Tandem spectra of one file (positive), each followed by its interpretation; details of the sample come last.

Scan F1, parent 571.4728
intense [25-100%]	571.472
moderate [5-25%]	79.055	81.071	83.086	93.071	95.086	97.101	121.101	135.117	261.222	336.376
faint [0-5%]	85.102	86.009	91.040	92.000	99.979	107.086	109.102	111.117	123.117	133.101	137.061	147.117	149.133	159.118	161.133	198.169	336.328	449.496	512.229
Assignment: Best ion formula, uncertain: C37H63O4+. tR 6.6 min.
Peak formulas, by exact mass: 571.472 = C37H63O4+ (precursor); 261.222 = C18H29O+; 161.133 = C12H17+; 159.118 = C12H15+; 149.133 = C11H17+; 147.117 = C11H15+; 135.117 = C10H15+; 133.101 = C10H13+; 123.117 = C9H15+; 121.101 = C9H13+; 111.117 = C8H15+; 109.102 = C8H13+; 107.086 = C8H11+; 99.979 = C3O4+•; 97.101 = C7H13+; 95.086 = C7H11+; 93.071 = C7H9+; 91.040 = C3H7O3+; 85.102 = C6H13+; 83.086 = C6H11+; 81.071 = C6H9+; 79.055 = C6H7+

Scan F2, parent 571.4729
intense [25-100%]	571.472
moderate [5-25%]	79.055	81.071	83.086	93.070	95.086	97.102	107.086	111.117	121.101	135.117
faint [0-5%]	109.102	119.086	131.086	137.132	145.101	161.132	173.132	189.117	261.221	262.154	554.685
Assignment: Best ion formula, uncertain: C37H63O4+. tR 6.6 min.
Peak formulas, by exact mass: 571.472 = C37H63O4+ (precursor); 261.221 = C18H29O+; 173.132 = C13H17+; 161.132 = C12H17+; 145.101 = C11H13+; 137.132 = C10H17+; 135.117 = C10H15+; 131.086 = C10H11+; 121.101 = C9H13+; 119.086 = C9H11+; 111.117 = C8H15+; 109.102 = C8H13+; 107.086 = C8H11+; 97.102 = C7H13+; 95.086 = C7H11+; 93.070 = C7H9+; 83.086 = C6H11+; 81.071 = C6H9+; 79.055 = C6H7+

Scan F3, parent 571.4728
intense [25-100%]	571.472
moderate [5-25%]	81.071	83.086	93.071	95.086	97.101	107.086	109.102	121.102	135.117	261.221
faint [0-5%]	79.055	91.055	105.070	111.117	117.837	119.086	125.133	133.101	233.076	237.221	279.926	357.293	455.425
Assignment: Best ion formula, uncertain: C37H63O4+. tR 6.6 min.
Peak formulas, by exact mass: 571.472 = C37H63O4+ (precursor); 455.425 = C32H55O+; 261.221 = C18H29O+; 237.221 = C16H29O+; 135.117 = C10H15+; 133.101 = C10H13+; 125.133 = C9H17+; 121.102 = C9H13+; 119.086 = C9H11+; 111.117 = C8H15+; 109.102 = C8H13+; 107.086 = C8H11+; 105.070 = C8H9+; 97.101 = C7H13+; 95.086 = C7H11+; 93.071 = C7H9+; 91.055 = C7H7+; 83.086 = C6H11+; 81.071 = C6H9+; 79.055 = C6H7+

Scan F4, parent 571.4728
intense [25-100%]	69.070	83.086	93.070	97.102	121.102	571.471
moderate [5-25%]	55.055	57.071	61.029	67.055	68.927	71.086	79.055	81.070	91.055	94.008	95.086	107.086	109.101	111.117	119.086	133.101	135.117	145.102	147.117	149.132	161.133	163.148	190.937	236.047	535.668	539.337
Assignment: Best ion formula, uncertain: C37H63O4+. tR 6.6 min.
Peak formulas, by exact mass: 571.471 = C37H63O4+ (precursor); 163.148 = C12H19+; 161.133 = C12H17+; 149.132 = C11H17+; 147.117 = C11H15+; 145.102 = C11H13+; 135.117 = C10H15+; 133.101 = C10H13+; 121.102 = C9H13+; 119.086 = C9H11+; 111.117 = C8H15+; 109.101 = C8H13+; 107.086 = C8H11+; 97.102 = C7H13+; 95.086 = C7H11+; 93.070 = C7H9+; 91.055 = C7H7+; 83.086 = C6H11+; 81.070 = C6H9+; 79.055 = C6H7+; 71.086 = C5H11+; 69.070 = C5H9+; 67.055 = C5H7+; 61.029 = C2H5O2+; 57.071 = C4H9+; 55.055 = C4H7+

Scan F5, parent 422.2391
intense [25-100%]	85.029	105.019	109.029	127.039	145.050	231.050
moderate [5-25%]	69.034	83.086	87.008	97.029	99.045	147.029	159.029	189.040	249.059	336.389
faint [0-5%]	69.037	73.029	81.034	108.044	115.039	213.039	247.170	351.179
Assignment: Ion C19H36NO9+, likely [M+NH4]+ of C19H32O9; structure open. Confidence 0.88. tR 6.6 min.
Structure candidates for C19H32O9 [M+NH4]+, most likely first: 0.34 CC(C)=CCCC(C)CCOC1OC(COC(=O)CC(=O)O)C(O)C(O)C1O; 0.66 none of these
Peak formulas, by exact mass: 247.170 = C16H23O2+; 231.050 = C9H11O7+; 213.039 = C9H9O6+; 189.040 = C7H9O6+; 159.029 = C6H7O5+; 147.029 = C5H7O5+; 145.050 = C6H9O4+; 127.039 = C6H7O3+; 109.029 = C6H5O2+; 105.019 = C3H5O4+; 99.045 = C5H7O2+; 97.029 = C5H5O2+; 87.008 = C3H3O3+; 85.029 = C4H5O2+; 83.086 = C6H11+; 81.034 = C5H5O+; 69.034 = C4H5O+

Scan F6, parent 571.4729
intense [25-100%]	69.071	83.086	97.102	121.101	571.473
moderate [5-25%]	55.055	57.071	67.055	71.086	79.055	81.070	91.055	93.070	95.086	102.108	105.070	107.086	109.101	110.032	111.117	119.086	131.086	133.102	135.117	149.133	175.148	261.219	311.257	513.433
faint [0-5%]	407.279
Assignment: Best ion formula, uncertain: C37H63O4+. tR 6.6 min.
Peak formulas, by exact mass: 571.473 = C37H63O4+ (precursor); 513.433 = C34H57O3+ (loss of C3H6O); 311.257 = C19H35O3+; 175.148 = C13H19+; 149.133 = C11H17+; 135.117 = C10H15+; 133.102 = C10H13+; 131.086 = C10H11+; 121.101 = C9H13+; 119.086 = C9H11+; 111.117 = C8H15+; 109.101 = C8H13+; 107.086 = C8H11+; 105.070 = C8H9+; 97.102 = C7H13+; 95.086 = C7H11+; 93.070 = C7H9+; 91.055 = C7H7+; 83.086 = C6H11+; 81.070 = C6H9+; 79.055 = C6H7+; 71.086 = C5H11+; 69.071 = C5H9+; 67.055 = C5H7+; 57.071 = C4H9+; 55.055 = C4H7+

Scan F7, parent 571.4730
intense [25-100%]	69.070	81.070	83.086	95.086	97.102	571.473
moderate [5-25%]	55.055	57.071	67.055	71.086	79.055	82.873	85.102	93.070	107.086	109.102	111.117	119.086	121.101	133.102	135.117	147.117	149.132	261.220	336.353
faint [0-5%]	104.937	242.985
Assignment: Best ion formula, uncertain: C37H63O4+. tR 6.6 min.
Peak formulas, by exact mass: 571.473 = C37H63O4+ (precursor); 149.132 = C11H17+; 147.117 = C11H15+; 135.117 = C10H15+; 133.102 = C10H13+; 121.101 = C9H13+; 119.086 = C9H11+; 111.117 = C8H15+; 109.102 = C8H13+; 107.086 = C8H11+; 97.102 = C7H13+; 95.086 = C7H11+; 93.070 = C7H9+; 85.102 = C6H13+; 83.086 = C6H11+; 81.070 = C6H9+; 79.055 = C6H7+; 71.086 = C5H11+; 69.070 = C5H9+; 67.055 = C5H7+; 57.071 = C4H9+; 55.055 = C4H7+

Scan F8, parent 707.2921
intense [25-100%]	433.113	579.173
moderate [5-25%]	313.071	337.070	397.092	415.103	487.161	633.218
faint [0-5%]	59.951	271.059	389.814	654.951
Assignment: Candidate ion formulas, none certain: C35H47O15+ (83% of fragment height). If right, neutral C35H46O15, [M+H]+. If C35H47O15+: peaks explained: 633.218 C31H37O14+, 579.173 C27H31O14+, 487.161 C25H27O10+, 433.113 C21H21O10+, 415.103 C21H19O9+, 397.092 C21H17O8+, 337.070 C19H13O6+, 313.071 C17H13O6+. tR 6.6 min.

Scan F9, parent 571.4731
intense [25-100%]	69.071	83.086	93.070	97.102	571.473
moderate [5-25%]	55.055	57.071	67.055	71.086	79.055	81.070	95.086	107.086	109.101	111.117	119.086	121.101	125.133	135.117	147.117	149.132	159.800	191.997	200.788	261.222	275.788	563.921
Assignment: Best ion formula, uncertain: C37H63O4+. tR 6.7 min.
Peak formulas, by exact mass: 571.473 = C37H63O4+ (precursor); 261.222 = C18H29O+; 149.132 = C11H17+; 147.117 = C11H15+; 135.117 = C10H15+; 125.133 = C9H17+; 121.101 = C9H13+; 119.086 = C9H11+; 111.117 = C8H15+; 109.101 = C8H13+; 107.086 = C8H11+; 97.102 = C7H13+; 95.086 = C7H11+; 93.070 = C7H9+; 83.086 = C6H11+; 81.070 = C6H9+; 79.055 = C6H7+; 71.086 = C5H11+; 69.071 = C5H9+; 67.055 = C5H7+; 57.071 = C4H9+; 55.055 = C4H7+

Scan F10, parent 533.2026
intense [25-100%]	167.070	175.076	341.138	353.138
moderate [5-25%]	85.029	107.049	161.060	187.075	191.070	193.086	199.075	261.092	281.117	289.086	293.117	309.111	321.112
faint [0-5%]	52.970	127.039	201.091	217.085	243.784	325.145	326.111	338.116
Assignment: Tentatively COc1cc(C2Oc3c(OC)cc(C=CCO)cc3C2COC2OC(CO)C(O)C(O)C2O)cc(OC)c1O or a related isomer (C27H34O12, [M+H-H2O]+). Likely class: 2-arylbenzofuran flavonoids. Confidence 0.52. tR 6.7 min.
Peak formulas, by exact mass: 353.138 = C21H21O5+; 341.138 = C20H21O5+; 325.145 = C20H21O4+; 321.112 = C20H17O4+; 309.111 = C19H17O4+; 293.117 = C19H17O3+; 289.086 = C19H13O3+; 281.117 = C18H17O3+; 261.092 = C18H13O2+; 199.075 = C13H11O2+; 193.086 = C11H13O3+; 191.070 = C11H11O3+; 187.075 = C12H11O2+; 175.076 = C11H11O2+; 167.070 = C9H11O3+; 161.060 = C10H9O2+; 107.049 = C7H7O+; 85.029 = C4H5O2+

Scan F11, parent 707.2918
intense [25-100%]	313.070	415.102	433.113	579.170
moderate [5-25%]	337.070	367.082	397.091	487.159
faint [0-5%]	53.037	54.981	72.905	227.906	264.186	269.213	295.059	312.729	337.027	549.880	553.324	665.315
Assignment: Candidate ion formulas, none certain: C35H47O15+ (72% of fragment height). If right, neutral C35H46O15, [M+H]+. If C35H47O15+: main product ions: 579.170 C27H31O14+, 487.159 C25H27O10+, 433.113 C21H21O10+, 415.102 C21H19O9+, 397.091 C21H17O8+, 367.082 C20H15O7+, 337.070 C19H13O6+, 313.070 C17H13O6+, 295.059 C17H11O5+, 269.213 C16H29O3+. tR 6.7 min.

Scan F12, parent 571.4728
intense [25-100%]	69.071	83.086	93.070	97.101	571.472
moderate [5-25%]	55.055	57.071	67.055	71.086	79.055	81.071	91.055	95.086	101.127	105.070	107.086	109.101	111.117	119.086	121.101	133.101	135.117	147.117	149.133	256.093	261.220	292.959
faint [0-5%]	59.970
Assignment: Best ion formula, uncertain: C37H63O4+. tR 6.7 min.
Peak formulas, by exact mass: 571.472 = C37H63O4+ (precursor); 149.133 = C11H17+; 147.117 = C11H15+; 135.117 = C10H15+; 133.101 = C10H13+; 121.101 = C9H13+; 119.086 = C9H11+; 111.117 = C8H15+; 109.101 = C8H13+; 107.086 = C8H11+; 105.070 = C8H9+; 97.101 = C7H13+; 95.086 = C7H11+; 93.070 = C7H9+; 91.055 = C7H7+; 83.086 = C6H11+; 81.071 = C6H9+; 79.055 = C6H7+; 71.086 = C5H11+; 69.071 = C5H9+; 67.055 = C5H7+; 57.071 = C4H9+; 55.055 = C4H7+

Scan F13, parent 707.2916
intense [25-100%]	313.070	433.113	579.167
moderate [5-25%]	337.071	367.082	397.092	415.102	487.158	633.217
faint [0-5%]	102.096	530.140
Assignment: Candidate ion formulas, none certain: C33H48NaO15+ (95% of fragment height). tR 6.7 min.

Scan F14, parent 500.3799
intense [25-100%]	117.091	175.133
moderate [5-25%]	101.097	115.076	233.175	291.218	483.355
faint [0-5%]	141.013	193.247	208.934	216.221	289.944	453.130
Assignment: [M+NH4]+ of C24H50O9, probably PPG (8), CC(O)COC(C)COC(C)COC(C)COC(C)COC(C)COC(C)COC(C)CO. Likely class: Organooxygen compounds. Confidence 0.76. tR 6.7 min.
Structure candidates for C24H50O9 [M+NH4]+, most likely first: 0.76 PPG (8), CC(O)COC(C)COC(C)COC(C)COC(C)COC(C)COC(C)COC(C)CO; 0.05 OCCCOCCCOCCCOCCCOCCCOCCCOCCCOCCCO; 0.04 CC(O)COC(C)COC(C)COC(C)COCC(C)OCC(C)OCC(C)OCC(C)O; 0.15 none of these
Peak formulas, by exact mass: 483.355 = C24H51O9+ (loss of NH3); 233.175 = C12H25O4+; 175.133 = C9H19O3+; 117.091 = C6H13O2+; 115.076 = C6H11O2+; 101.097 = C6H13O+

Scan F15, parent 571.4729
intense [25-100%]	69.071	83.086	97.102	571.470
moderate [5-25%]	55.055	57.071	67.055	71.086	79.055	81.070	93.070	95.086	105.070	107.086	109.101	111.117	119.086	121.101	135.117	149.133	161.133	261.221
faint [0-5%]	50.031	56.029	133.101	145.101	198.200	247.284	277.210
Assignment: Best ion formula, uncertain: C37H63O4+. tR 6.7 min.
Peak formulas, by exact mass: 571.470 = C37H63O4+ (precursor); 261.221 = C18H29O+; 161.133 = C12H17+; 149.133 = C11H17+; 145.101 = C11H13+; 135.117 = C10H15+; 133.101 = C10H13+; 121.101 = C9H13+; 119.086 = C9H11+; 111.117 = C8H15+; 109.101 = C8H13+; 107.086 = C8H11+; 105.070 = C8H9+; 97.102 = C7H13+; 95.086 = C7H11+; 93.070 = C7H9+; 83.086 = C6H11+; 81.070 = C6H9+; 79.055 = C6H7+; 71.086 = C5H11+; 69.071 = C5H9+; 67.055 = C5H7+; 57.071 = C4H9+; 55.055 = C4H7+

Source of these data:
Organism or sample type: Piper nigrum
MS platform: Orbitrap Fusion
Setting: botanical garden, adult live plants
Material: leaf
Dataset: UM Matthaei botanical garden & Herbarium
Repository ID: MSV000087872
